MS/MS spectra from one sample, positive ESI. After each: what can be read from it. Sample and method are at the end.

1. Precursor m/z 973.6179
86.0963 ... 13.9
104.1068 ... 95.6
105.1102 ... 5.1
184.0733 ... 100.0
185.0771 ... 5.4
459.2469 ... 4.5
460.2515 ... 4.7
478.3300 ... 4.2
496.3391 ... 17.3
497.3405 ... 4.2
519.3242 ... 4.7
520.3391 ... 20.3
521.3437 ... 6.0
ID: By mass alone: 104.1068 C5H14NO+, 86.0963 C5H12N+. Commonly read as 104.1068 (choline), though other structures fit. Observed at 5.1 min.

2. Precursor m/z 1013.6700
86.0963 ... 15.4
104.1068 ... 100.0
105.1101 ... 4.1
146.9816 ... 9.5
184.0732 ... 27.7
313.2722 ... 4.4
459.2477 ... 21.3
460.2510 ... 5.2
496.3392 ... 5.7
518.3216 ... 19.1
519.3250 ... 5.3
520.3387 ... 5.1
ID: By mass alone: 104.1068 C5H14NO+, 86.0963 C5H12N+. Commonly read as 104.1068 (choline), though other structures fit. Observed at 5.1 min.

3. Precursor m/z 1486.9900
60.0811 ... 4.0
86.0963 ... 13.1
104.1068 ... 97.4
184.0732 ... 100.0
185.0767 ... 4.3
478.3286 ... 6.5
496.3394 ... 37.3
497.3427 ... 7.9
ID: By mass alone: 104.1068 C5H14NO+, 86.0963 C5H12N+. Commonly read as 104.1068 (choline), though other structures fit. Observed at 5.1 min.

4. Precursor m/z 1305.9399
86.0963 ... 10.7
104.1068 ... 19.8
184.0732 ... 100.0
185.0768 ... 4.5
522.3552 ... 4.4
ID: By mass alone: 104.1068 C5H14NO+, 86.0963 C5H12N+. Commonly read as 104.1068 (choline), though other structures fit. Observed at 5.2 min.

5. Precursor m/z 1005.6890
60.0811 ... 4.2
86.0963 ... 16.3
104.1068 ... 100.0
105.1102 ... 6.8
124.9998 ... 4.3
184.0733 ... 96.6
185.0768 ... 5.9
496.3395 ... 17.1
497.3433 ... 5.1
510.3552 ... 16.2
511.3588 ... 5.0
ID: By mass alone: 104.1068 C5H14NO+, 86.0963 C5H12N+. Commonly read as 104.1068 (choline), though other structures fit. Observed at 5.2 min.

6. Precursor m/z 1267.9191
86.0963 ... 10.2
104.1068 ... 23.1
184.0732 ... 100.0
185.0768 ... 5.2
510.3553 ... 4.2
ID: By mass alone: 104.1068 C5H14NO+, 86.0963 C5H12N+. Commonly read as 104.1068 (choline), though other structures fit. Observed at 5.2 min.

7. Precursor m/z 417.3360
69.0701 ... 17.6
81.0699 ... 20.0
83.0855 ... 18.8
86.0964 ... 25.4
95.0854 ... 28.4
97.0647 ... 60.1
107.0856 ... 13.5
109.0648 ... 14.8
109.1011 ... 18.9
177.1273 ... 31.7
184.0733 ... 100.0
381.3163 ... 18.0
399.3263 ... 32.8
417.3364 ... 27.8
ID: Mass differences fit H2O to 399.3263, 2 H2O to 381.3163. By mass alone: 109.1011 C8H13+, 107.0856 C8H11+, 95.0854 C7H11+, 86.0964 C5H12N+, 83.0855 C6H11+, 81.0699 C6H9+, 69.0701 C5H9+. Observed at 5.2 min.

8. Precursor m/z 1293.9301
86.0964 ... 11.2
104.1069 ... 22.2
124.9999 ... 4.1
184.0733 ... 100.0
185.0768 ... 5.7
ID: By mass alone: 104.1069 C5H14NO+, 86.0964 C5H12N+. Commonly read as 104.1069 (choline), though other structures fit. Observed at 5.3 min.

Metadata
Species: Homo sapiens
Instrument: Q Exactive
Preparation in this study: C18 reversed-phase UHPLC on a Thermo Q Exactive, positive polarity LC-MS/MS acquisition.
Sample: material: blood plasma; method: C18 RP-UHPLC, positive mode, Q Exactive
Title: ONR HumanStudy
MassIVE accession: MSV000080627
